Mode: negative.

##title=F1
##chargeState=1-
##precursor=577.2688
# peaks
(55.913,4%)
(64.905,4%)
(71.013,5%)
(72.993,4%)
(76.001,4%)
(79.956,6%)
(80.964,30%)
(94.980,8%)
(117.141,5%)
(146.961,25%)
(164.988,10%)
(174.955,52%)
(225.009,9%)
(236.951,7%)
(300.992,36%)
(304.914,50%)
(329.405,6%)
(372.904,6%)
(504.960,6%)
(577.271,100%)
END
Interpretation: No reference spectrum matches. No confident formula. tR 503 s. Collision energy 40.

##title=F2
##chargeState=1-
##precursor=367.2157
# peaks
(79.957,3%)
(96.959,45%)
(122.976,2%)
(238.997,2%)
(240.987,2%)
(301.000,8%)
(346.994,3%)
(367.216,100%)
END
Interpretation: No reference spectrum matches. Candidate ion formulas, none certain: C17H35O6S-, score 0.20. tR 550 s. Collision energy 40.

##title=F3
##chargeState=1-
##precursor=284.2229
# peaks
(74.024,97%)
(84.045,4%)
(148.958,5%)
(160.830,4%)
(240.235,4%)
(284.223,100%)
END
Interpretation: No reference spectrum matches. Candidate ion formulas, none certain: C16H30NO3-, score 0.80. The first would be C16H31NO3 as [M-H]-. Assuming C16H30NO3-: main product ions: 84.045 C4H6NO-, 74.024 C2H4NO2-. tR 510 s. Collision energy 40.

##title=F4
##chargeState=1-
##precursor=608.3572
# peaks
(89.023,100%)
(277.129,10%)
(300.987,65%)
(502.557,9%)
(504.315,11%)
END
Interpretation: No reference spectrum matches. Candidate ion formulas, none certain: C29H55NO10P-, score 0.76. The first would be C29H56NO10P as [M-H]-. tR 552 s. Collision energy 40.

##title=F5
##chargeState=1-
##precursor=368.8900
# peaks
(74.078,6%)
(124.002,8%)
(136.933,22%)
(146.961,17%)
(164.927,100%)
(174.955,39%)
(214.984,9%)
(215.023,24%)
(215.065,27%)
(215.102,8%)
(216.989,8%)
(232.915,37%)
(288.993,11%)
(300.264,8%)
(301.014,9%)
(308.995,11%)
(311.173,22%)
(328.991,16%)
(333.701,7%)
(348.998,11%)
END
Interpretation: Reads as inorganic or metal-containing ion. The spectrum may be mixed. tR 505 s. Collision energy 40.

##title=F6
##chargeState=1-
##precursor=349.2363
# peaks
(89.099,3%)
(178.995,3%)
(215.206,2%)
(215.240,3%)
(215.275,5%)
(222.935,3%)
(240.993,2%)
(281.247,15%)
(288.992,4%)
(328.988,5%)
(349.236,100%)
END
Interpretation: Ion formula C19H34NaO4-; adduct and structure open. This ion alone may not settle the call. tR 520 s. Collision energy 40.

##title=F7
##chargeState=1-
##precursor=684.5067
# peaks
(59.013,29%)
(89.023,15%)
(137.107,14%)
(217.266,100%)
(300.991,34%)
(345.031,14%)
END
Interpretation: Tentative composition C38H70NO9-. Much of the strong signal is not assigned to this ion. tR 554 s. Collision energy 40.

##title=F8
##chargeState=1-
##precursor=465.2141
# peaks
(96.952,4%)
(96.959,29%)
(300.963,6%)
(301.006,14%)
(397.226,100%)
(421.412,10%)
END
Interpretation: Tentative composition C19H38NaO9S-. This ion alone may not settle the call. tR 520 s. Collision energy 40.

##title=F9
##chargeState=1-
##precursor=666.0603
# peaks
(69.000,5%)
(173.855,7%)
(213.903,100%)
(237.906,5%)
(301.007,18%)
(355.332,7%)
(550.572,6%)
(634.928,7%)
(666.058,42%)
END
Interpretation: Reads as inorganic or metal-containing ion. tR 511 s. Collision energy 40.

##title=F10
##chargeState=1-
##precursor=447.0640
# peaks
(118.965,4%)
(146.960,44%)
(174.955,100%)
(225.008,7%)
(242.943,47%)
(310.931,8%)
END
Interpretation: Reads as inorganic or metal-containing ion. The spectrum may be mixed. tR 533 s. Collision energy 40.

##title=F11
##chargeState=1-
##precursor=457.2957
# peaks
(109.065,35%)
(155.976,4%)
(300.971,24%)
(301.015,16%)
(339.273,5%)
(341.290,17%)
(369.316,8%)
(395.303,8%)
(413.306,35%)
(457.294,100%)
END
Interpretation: Tentative composition C28H41O5-. tR 538 s. Collision energy 40.

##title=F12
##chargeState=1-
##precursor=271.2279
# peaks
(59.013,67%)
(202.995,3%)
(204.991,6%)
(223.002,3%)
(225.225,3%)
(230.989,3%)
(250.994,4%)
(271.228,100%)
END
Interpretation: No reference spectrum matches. Candidate ion formulas, none certain: C16H31O3-, score 0.86. tR 546 s. Collision energy 40.

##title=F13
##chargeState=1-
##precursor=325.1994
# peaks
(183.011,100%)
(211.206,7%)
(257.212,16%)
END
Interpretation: Tentative composition C16H30NaO5-. This ion alone may not settle the call. The spectrum may be mixed. tR 541 s. Collision energy 40.

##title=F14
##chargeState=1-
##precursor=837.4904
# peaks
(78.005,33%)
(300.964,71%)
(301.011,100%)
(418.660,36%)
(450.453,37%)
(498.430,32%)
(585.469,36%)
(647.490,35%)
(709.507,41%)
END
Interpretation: Tentative composition C43H75NaO12P-. This ion alone may not settle the call. tR 531 s. Collision energy 40.

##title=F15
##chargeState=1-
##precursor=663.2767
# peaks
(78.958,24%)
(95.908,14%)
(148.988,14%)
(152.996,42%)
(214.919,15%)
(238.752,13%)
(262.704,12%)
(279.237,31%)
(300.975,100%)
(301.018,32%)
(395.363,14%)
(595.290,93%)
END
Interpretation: Tentative composition C28H49NaO14P-. This ion alone may not settle the call. tR 534 s. Collision energy 40.

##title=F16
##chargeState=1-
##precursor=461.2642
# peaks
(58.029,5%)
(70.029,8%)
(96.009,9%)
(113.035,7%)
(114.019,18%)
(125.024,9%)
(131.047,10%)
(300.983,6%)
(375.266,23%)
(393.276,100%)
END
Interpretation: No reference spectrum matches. No confident formula. tR 522 s. Collision energy 40.

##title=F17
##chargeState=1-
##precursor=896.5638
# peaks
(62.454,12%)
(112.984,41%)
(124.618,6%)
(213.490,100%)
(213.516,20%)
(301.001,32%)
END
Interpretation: Tentative composition C46H84NNaO12P-. This ion alone may not settle the call. Much of the strong signal is not assigned to this ion. tR 516 s. Collision energy 40.

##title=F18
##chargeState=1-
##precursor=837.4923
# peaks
(62.545,30%)
(159.246,15%)
(163.069,10%)
(226.316,10%)
(243.594,10%)
(267.599,11%)
(300.993,100%) [C7H10O11P-]
(711.508,24%)
END
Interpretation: Tentative composition C45H74O12P-. tR 545 s. Collision energy 40.

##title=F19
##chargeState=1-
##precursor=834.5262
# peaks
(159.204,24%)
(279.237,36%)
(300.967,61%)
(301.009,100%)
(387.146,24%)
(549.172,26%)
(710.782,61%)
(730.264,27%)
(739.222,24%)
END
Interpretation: Tentative composition C43H78O13P-. What was isolated is the M+1 isotope of that ion. tR 532 s. Collision energy 40.

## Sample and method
Organism or sample type: Triticum aestivum
Instrument: Thermo Q Exactive HF-X Orbitrap
Study design: Two high-quality wheat cultivars with different processing quality were compared by untargeted metabolomics of mature grains. The design compares cultivar ZM7698 with ZM22 (the control), with six replicates each, in positive and negative ionisation modes.
Sample metadata: material: grain; strain: Zhengmai 7698; extract: 80% methanol; method: negative polarity, C18; sample source: wheat grains
Title: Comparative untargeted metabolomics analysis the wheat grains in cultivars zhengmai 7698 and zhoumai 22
